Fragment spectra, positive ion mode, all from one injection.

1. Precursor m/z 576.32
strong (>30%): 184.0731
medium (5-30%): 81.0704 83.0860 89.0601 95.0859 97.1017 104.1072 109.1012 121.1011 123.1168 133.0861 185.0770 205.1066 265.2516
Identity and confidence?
Small ions: 133.0861 C6H13O3+, 123.1168 C9H15+, 121.1011 C9H13+, 109.1012 C8H13+, 104.1072 C5H14NO+, 97.1017 C7H13+, 95.0859 C7H11+, 89.0601 C4H9O2+, 83.0860 C6H11+, 81.0704 C6H9+. Often a marker: 104.1072 (choline); isomers are possible. RT = 16.6 min

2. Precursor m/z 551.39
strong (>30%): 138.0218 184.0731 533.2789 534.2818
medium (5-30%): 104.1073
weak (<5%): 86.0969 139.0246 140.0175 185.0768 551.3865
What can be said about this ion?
Best ion formula, uncertain: C28H57NO7P+. What was isolated is the M+1 isotope of that ion. RT = 16.6 min

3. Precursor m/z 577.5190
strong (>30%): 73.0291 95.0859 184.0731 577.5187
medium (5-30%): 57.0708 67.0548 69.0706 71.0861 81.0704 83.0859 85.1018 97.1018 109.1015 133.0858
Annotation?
Small ions: 109.1015 C8H13+, 97.1018 C7H13+, 95.0859 C7H11+, 85.1018 C6H13+, 83.0859 C6H11+, 81.0704 C6H9+, 73.0291 C3H5O2+, 71.0861 C5H11+, 69.0706 C5H9+, 67.0548 C5H7+. RT = 16.6 min

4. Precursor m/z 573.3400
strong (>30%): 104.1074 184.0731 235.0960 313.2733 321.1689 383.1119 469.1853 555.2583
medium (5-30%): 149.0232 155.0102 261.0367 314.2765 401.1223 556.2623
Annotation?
Small ions: 104.1074 C5H14NO+. Often a marker: 104.1074 (choline); isomers are possible. RT = 16.7 min

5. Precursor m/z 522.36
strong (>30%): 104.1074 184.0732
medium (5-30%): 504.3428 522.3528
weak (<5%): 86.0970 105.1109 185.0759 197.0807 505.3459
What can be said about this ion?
Small ions: 104.1074 C5H14NO+. Often a marker: 104.1074 (choline); isomers are possible. RT = 16.7 min

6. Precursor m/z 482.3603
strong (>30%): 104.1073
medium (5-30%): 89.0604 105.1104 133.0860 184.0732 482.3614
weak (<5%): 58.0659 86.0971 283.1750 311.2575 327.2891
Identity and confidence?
Small ions: 104.1073 C5H14NO+, 89.0604 C4H9O2+. Often a marker: 104.1073 (choline); isomers are possible. RT = 16.7 min

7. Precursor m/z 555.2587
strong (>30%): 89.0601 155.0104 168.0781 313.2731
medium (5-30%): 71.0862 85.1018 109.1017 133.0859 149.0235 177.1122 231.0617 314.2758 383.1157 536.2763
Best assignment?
Small ions: 109.1017 C8H13+, 89.0601 C4H9O2+, 85.1018 C6H13+, 71.0862 C5H11+. Often a marker: 89.0601 (polyethylene glycol unit); isomers are possible. RT = 16.7 min

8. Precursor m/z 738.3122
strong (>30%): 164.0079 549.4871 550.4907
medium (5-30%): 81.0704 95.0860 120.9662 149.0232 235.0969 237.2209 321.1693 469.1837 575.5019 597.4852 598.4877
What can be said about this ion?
Small ions: 95.0860 C7H11+, 81.0704 C6H9+. RT = 16.7 min

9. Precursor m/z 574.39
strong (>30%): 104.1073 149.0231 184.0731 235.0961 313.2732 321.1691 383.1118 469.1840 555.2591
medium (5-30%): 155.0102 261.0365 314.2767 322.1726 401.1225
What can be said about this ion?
Small ions: 104.1073 C5H14NO+. Often a marker: 104.1073 (choline); isomers are possible. RT = 16.7 min

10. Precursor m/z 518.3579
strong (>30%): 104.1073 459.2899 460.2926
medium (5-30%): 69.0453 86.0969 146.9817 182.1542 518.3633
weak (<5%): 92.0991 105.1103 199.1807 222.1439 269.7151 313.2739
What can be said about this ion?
Small ions: 104.1073 C5H14NO+, 86.0969 C5H12N+, 69.0453 C3H5N2+. Often a marker: 104.1073 (choline), 86.0969 (leucine or isoleucine immonium); isomers are possible. RT = 16.7 min

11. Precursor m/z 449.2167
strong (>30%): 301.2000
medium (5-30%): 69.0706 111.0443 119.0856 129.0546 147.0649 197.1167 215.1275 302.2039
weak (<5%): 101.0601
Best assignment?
Small ions: 119.0856 C9H11+, 111.0443 C6H7O2+, 69.0706 C5H9+. RT = 16.8 min

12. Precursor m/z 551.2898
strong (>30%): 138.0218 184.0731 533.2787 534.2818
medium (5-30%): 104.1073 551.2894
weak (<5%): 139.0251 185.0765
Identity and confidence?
Small ions: 104.1073 C5H14NO+. RT = 16.8 min

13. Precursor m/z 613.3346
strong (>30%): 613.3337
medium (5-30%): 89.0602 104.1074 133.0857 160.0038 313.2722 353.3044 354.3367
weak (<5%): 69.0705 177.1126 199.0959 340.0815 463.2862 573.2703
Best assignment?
Small ions: 104.1074 C5H14NO+, 89.0602 C4H9O2+, 69.0705 C5H9+. Often a marker: 104.1074 (choline), 89.0602 (polyethylene glycol unit); isomers are possible. RT = 16.8 min

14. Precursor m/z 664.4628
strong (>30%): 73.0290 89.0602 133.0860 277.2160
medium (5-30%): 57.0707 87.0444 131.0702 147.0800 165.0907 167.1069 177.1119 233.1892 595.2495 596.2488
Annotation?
Small ions: 89.0602 C4H9O2+, 87.0444 C4H7O2+, 73.0290 C3H5O2+, 57.0707 C4H9+. Often a marker: 89.0602 (polyethylene glycol unit); isomers are possible. RT = 16.8 min

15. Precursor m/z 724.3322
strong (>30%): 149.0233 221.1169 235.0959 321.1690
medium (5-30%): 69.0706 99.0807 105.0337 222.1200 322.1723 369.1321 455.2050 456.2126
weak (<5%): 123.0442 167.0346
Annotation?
Small ions: 99.0807 C6H11O+, 69.0706 C5H9+. RT = 16.8 min

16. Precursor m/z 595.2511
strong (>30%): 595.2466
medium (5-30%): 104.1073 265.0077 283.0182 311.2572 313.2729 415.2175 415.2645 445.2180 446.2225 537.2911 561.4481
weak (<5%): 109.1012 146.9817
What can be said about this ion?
Small ions: 109.1012 C8H13+, 104.1073 C5H14NO+. Often a marker: 104.1073 (choline); isomers are possible. RT = 16.9 min

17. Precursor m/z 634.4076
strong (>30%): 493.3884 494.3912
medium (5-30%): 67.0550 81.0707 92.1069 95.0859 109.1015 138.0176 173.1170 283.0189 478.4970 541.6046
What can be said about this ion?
Small ions: 109.1015 C8H13+, 95.0859 C7H11+, 81.0707 C6H9+, 67.0550 C5H7+. RT = 16.9 min

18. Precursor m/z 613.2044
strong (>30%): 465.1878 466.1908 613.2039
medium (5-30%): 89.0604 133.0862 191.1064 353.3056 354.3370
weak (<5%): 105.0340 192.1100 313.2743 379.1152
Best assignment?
Small ions: 133.0862 C6H13O3+, 89.0604 C4H9O2+. RT = 16.9 min

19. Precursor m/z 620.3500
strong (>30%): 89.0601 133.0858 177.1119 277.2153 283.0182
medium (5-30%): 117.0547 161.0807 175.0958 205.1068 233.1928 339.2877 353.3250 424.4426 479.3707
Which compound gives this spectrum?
Small ions: 117.0547 C5H9O3+, 89.0601 C4H9O2+. Often a marker: 89.0601 (polyethylene glycol unit); isomers are possible. RT = 17.0 min

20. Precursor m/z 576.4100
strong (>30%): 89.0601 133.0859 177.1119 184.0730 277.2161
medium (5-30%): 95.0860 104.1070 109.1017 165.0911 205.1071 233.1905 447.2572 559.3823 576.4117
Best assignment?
Small ions: 109.1017 C8H13+, 104.1070 C5H14NO+, 95.0860 C7H11+, 89.0601 C4H9O2+. Often a marker: 104.1070 (choline), 89.0601 (polyethylene glycol unit); isomers are possible. RT = 17.0 min

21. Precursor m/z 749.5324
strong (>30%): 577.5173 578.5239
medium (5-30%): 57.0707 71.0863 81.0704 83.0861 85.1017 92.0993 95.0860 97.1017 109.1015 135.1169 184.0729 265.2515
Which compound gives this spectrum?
Small ions: 135.1169 C10H15+, 109.1015 C8H13+, 97.1017 C7H13+, 95.0860 C7H11+, 85.1017 C6H13+, 83.0861 C6H11+, 81.0704 C6H9+, 71.0863 C5H11+, 57.0707 C4H9+. RT = 17.0 min

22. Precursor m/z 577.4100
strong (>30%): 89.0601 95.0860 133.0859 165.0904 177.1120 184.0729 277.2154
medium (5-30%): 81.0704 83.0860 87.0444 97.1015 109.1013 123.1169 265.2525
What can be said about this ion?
Small ions: 123.1169 C9H15+, 109.1013 C8H13+, 97.1015 C7H13+, 95.0860 C7H11+, 89.0601 C4H9O2+, 87.0444 C4H7O2+, 83.0860 C6H11+, 81.0704 C6H9+. Often a marker: 89.0601 (polyethylene glycol unit); isomers are possible. RT = 17.0 min

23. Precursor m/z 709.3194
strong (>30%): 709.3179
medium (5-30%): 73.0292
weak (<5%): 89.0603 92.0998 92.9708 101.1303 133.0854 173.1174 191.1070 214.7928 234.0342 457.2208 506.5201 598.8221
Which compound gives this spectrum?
Small ions: 89.0603 C4H9O2+, 73.0292 C3H5O2+. RT = 17.0 min

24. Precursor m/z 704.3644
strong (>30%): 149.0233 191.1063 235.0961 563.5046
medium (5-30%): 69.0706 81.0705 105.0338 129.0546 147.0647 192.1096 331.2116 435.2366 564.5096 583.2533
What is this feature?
Small ions: 81.0705 C6H9+, 69.0706 C5H9+. RT = 17.0 min

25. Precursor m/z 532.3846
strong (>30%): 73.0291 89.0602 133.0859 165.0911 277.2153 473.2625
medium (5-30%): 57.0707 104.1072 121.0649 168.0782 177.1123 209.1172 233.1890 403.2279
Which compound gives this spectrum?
Small ions: 121.0649 C8H9O+, 104.1072 C5H14NO+, 89.0602 C4H9O2+, 73.0291 C3H5O2+, 57.0707 C4H9+. Often a marker: 104.1072 (choline), 89.0602 (polyethylene glycol unit); isomers are possible. RT = 17.1 min

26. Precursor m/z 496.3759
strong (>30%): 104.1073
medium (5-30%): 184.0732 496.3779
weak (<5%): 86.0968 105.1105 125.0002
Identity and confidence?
Small ions: 104.1073 C5H14NO+. Often a marker: 104.1073 (choline); isomers are possible. RT = 17.1 min

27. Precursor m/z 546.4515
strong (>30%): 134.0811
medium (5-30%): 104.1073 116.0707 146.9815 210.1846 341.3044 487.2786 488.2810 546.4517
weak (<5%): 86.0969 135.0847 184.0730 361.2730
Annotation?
Small ions: 134.0811 C5H12NO3+, 116.0707 C5H10NO2+, 104.1073 C5H14NO+. Often a marker: 104.1073 (choline); isomers are possible. RT = 17.1 min

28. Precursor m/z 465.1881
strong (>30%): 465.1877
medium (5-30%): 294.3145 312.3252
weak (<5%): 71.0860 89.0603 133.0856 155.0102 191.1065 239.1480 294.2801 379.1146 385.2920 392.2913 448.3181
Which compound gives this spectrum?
Small ions: 89.0603 C4H9O2+, 71.0860 C5H11+. Often a marker: 89.0603 (polyethylene glycol unit); isomers are possible. RT = 17.1 min

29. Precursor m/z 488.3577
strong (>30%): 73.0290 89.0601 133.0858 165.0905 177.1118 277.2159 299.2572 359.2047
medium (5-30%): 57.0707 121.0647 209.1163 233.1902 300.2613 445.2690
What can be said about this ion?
Small ions: 89.0601 C4H9O2+, 73.0290 C3H5O2+, 57.0707 C4H9+. Often a marker: 89.0601 (polyethylene glycol unit); isomers are possible. RT = 17.1 min

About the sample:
Source: Theonella swinhoei
MS platform: Q Exactive
Study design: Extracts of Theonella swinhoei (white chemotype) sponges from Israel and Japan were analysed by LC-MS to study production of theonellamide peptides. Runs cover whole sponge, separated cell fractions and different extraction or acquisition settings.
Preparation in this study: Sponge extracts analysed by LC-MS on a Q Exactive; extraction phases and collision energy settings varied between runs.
Project: Theonella swinhoei (white chemotype)
